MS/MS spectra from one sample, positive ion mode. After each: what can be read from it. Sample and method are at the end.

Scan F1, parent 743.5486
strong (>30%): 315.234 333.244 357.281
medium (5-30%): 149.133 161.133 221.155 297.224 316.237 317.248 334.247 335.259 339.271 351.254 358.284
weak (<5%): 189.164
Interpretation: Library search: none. No formula scored well. Fragments with one fitting formula: 161.133 C12H17+, 149.133 C11H17+. Retention time: 6.0 min.

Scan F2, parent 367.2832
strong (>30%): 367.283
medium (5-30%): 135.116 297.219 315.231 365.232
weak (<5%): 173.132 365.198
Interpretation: Best ion formula, uncertain: C20H40NaO4+. Estimated probability 0.68. Retention time: 5.7 min.
Peaks: 135.116 C10H15+; 367.283 precursor

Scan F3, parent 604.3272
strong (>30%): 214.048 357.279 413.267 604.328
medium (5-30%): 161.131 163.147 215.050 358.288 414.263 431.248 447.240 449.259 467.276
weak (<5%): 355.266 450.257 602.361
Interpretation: Best ion formula, uncertain: C34H47NNaO7+. Estimated probability 0.64. Retention time: 6.7 min.
Peaks: 214.048 C10H9NNaO3+; 355.266 C24H35O2+; 357.279 C24H37O2+; 413.267 C24H38NaO4+; 431.248 C28H33NO3+•; 447.240 C25H35O7+; 449.259 C28H35NO4+•; 467.276 C27H40NaO5+; 604.328 precursor
Candidates for C34H47NO7 [M+Na]+, with the chance of each: CC(CCC(=O)O)C1CCC2C3C(O)CC4CC(OC(=O)CC5C(=O)Nc6ccccc65)CCC4(C)C3CC(O)C12C (in silico): 23%; other: 77%

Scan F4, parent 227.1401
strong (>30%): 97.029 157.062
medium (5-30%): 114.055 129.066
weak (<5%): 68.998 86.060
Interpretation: Tentatively pentobarbital, CCCC(C)C1(CC)C(=O)NC(=O)NC1=O (C11H18N2O3, [M+H]+). Likely class: Azolidines. Estimated probability 0.58. Retention time: 5.0 min.
Peaks: 68.998 C3HO2+; 86.060 C4H8NO+; 97.029 C5H5O2+; 114.055 C5H8NO2+; 129.066 C5H9N2O2+ loss of C6H10O; 157.062 C6H9N2O3+ loss of C5H10
Candidates for C11H18N2O3 [M+H]+, with the chance of each: pentobarbital, CCCC(C)C1(CC)C(=O)NC(=O)NC1=O: 58%; 5-ethyl-5-pentan-3-yl-1,3-diazinane-2,4,6-trione, CCC(CC)C1(CC)C(=O)NC(=O)NC1=O: 6%; Amobarbital, CCC1(CCC(C)C)C(=O)N=C(O)NC1=O: 6%; 5-ethyl-1-pentan-2-yl-1,3-diazinane-2,4,6-trione, CCCC(C)N1C(=O)NC(=O)C(CC)C1=O: 5%; other: 25%

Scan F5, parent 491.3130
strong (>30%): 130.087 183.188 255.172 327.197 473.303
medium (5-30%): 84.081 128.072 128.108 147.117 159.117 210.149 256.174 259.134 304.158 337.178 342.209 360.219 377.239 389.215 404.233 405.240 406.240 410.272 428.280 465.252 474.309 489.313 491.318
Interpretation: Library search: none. Ranked ion formulas (unconfirmed): C27H43N2O6+ 0.87. If right, neutral C27H42N2O6, [M+H]+. Assuming C27H43N2O6+: peaks explained: 473.303 C27H41N2O5+, 428.280 C26H38NO4+, 405.240 C22H33N2O5+, 360.219 C21H30NO4+, 337.178 C17H25N2O5+, 327.197 C21H27O3+, 259.134 C16H19O3+, 255.172 C13H23N2O3+, 210.149 C12H20NO2+, 159.117 C12H15+, 147.117 C11H15+, 130.087 C6H12NO2+, 128.108 C7H14NO+, 128.072 C6H10NO2+, 84.081 C5H10N+. Neutral losses: H2O to 473.303. Retention time: 5.6 min.

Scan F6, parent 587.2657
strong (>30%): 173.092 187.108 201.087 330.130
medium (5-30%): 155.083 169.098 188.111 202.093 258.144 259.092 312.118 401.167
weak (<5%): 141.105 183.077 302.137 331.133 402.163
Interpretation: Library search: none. No formula scored well. Fragments with one fitting formula: 173.092 C7H13N2O3+, 169.098 C8H13N2O2+. Retention time: 3.2 min.

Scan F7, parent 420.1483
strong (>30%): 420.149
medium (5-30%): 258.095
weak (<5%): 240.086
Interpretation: Best ion formula, uncertain: C15H27NNaO11+. Estimated probability 0.73. Retention time: 0.8 min.
Peaks: 240.086 C9H15NNaO5+; 258.095 C9H17NNaO6+; 420.149 precursor

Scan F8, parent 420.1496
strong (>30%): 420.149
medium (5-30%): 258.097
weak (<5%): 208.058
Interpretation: Best ion formula, uncertain: C15H27NNaO11+. This scan alone may not settle the call. Estimated probability 0.71. Retention time: 0.7 min.
Peaks: 208.058 C8H11NNaO4+; 258.097 C11H16NO6+; 420.149 precursor

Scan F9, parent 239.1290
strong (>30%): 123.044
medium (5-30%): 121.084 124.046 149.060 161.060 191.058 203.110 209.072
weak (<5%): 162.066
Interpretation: Best ion formula, uncertain: C13H19O4+. This spectrum alone may not be enough to confirm it. Estimated probability 0.80. Retention time: 4.7 min.
Peaks: 123.044 C7H7O2+; 149.060 C9H9O2+ loss of C4H10O2; 161.060 C10H9O2+ loss of C3H10O2

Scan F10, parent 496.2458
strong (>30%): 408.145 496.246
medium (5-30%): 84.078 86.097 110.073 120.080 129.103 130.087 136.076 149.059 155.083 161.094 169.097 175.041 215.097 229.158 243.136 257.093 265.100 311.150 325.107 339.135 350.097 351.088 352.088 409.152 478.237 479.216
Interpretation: Ion C27H34N3O6+, likely [M+H]+ of C27H33N3O6; structure open. Estimated probability 0.70. Retention time: 4.1 min.
Peaks: 86.097 C5H12N+; 129.103 C6H13N2O+; 130.087 C6H12NO2+; 136.076 C8H10NO+; 149.059 C9H9O2+; 169.097 C8H13N2O2+; 229.158 C16H21O+; 257.093 C14H13N2O3+; 265.100 C21H13+; 311.150 C16H23O6+; 325.107 C19H17O5+; 339.135 C19H19N2O4+; 351.088 C20H15O6+; 408.145 C23H22NO6+ loss of C4H12N2; 409.152 C23H23NO6+•; 478.237 C27H32N3O5+ loss of H2O; 479.216 C27H31N2O6+ loss of NH3; 496.246 precursor

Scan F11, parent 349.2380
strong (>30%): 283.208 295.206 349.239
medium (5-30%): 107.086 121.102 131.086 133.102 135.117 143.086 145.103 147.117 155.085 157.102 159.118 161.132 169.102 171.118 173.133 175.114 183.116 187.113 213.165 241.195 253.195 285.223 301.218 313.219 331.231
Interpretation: Tentatively Alfadolone, CC12CC(=O)C3C(CCC4CC(O)CCC43C)C1CCC2C(=O)CO (C21H32O4, [M+H]+). Estimated probability 0.60. Retention time: 4.4 min.
Peaks: 107.086 C8H11+; 121.102 C9H13+; 131.086 C10H11+; 133.102 C10H13+; 135.117 C10H15+; 143.086 C11H11+; 147.117 C11H15+; 155.085 C12H11+; 157.102 C12H13+; 159.118 C12H15+; 161.132 C12H17+; 169.102 C13H13+; 171.118 C13H15+; 173.133 C13H17+; 187.113 C13H15O+; 213.165 C16H21+; 241.195 C18H25+; 253.195 C19H25+ loss of C2H8O4; 283.208 C20H27O+ loss of CH6O3; 285.223 C20H29O+ loss of CH2O2 + H2O; 295.206 C21H27O+ loss of 3 H2O; 301.218 C20H29O2+ loss of CH4O2; 349.239 precursor
Candidates for C21H32O4 [M+H]+, with the chance of each: Alfadolone, CC12CC(=O)C3C(CCC4CC(O)CCC43C)C1CCC2C(=O)CO: 60%; CC(=O)C1(O)CCC2C3CCC4CC(O)CCC4(C)C3C(=O)CC21C: 7%; CC12CCCCC1CCC1C2C2CC3(C(O)O2)C(C(=O)CO)CCC13: 5%; CC12CCC(O)CC1CCC1C2C(=O)CC2(C)C1CCC(=O)C2(C)O: 4%; other: 24%

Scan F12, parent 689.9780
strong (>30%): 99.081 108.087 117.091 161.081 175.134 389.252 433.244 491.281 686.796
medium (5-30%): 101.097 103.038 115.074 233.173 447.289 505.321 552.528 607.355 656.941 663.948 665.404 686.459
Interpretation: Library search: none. No formula scored well. Fragments with one fitting formula: 117.091 C6H13O2+, 103.038 C4H7O3+, 101.097 C6H13O+, 99.081 C6H11O+. Retention time: 8.8 min.

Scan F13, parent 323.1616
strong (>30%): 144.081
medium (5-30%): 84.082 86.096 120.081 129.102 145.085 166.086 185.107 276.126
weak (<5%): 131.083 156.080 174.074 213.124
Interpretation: Best ion formula, uncertain: C16H23N2O5+. Estimated probability 0.57. Retention time: 3.4 min.
Peaks: 84.082 C5H10N+; 86.096 C5H12N+; 120.081 C8H10N+; 129.102 C6H13N2O+; 131.083 C5H11N2O2+; 144.081 C10H10N+; 166.086 C9H12NO2+; 185.107 C12H13N2+; 213.124 C10H17N2O3+

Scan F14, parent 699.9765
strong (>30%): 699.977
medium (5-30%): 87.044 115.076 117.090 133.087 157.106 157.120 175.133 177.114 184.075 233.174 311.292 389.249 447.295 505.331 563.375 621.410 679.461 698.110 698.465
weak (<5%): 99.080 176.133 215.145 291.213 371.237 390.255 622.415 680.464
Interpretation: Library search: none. No formula scored well. Fragments with one fitting formula: 115.076 C6H11O2+, 87.044 C4H7O2+. Retention time: 9.4 min.

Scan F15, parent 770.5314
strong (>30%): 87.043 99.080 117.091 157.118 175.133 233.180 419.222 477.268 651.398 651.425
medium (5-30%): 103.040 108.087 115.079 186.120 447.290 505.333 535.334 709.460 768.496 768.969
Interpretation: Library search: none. No formula scored well. Fragments with one fitting formula: 103.040 C4H7O3+, 87.043 C4H7O2+. Retention time: 9.1 min.

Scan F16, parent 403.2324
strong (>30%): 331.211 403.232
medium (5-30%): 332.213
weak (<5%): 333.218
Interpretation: Ion C18H36NaO8+, likely [M+Na]+ of C18H36O8; structure open. This scan alone may not settle the call. Estimated probability 0.90. Retention time: 5.0 min.
Candidates for C18H36O8 [M+Na]+, with the chance of each: CCC(C)COCCOCCOCCOCCOCCOCCC(=O)O: 22%; CC(O)COC(C)COC(C)COC(C)COC(C)COCCC(=O)O: 21%; CCCCCOCCOCCOCCOCCOCCOCCC(=O)O: 4%; other: 53%

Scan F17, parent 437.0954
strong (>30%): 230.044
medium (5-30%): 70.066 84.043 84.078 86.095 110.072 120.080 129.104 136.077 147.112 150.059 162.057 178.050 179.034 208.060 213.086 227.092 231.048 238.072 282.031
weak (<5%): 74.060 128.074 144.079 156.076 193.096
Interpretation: Ion C20H18N2NaO8+, likely [2M+Na]+ of C10H9NO4; structure open. Another ion of the same compound would help confirm this. Estimated probability 0.81. Retention time: 3.6 min.
Peaks: 70.066 C4H8N+; 74.060 C3H8NO+; 84.043 C2H7NNaO+; 144.079 C8H11NNa+; 178.050 C9H8NO3+; 179.034 C9H7O4+; 208.060 C10H10NO4+; 230.044 C10H9NNaO4+; 238.072 C11H12NO5+

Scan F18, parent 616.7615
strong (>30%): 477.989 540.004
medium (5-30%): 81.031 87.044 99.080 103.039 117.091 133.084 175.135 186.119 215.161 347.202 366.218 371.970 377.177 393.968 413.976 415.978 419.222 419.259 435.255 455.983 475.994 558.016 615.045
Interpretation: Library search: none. No formula scored well. Fragments with one fitting formula: 103.039 C4H7O3+, 87.044 C4H7O2+. Retention time: 9.3 min.

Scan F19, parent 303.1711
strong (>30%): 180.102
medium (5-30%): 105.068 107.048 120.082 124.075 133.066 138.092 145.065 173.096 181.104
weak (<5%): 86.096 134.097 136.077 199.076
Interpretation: Best ion formula, uncertain: C17H23N2O3+. Estimated probability 0.53. Retention time: 4.3 min.
Peaks: 86.096 C5H12N+; 124.075 C7H10NO+; 133.066 C9H9O+; 134.097 C9H12N+; 138.092 C8H12NO+; 145.065 C10H9O+; 173.096 C12H13O+; 180.102 C10H14NO2+; 199.076 C13H11O2+

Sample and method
Source: Rattus norvegicus
Acquired on: impact
Run details: material: cecal content; method: C18 reversed-phase UHPLC, positive mode, Bruker maXis Impact
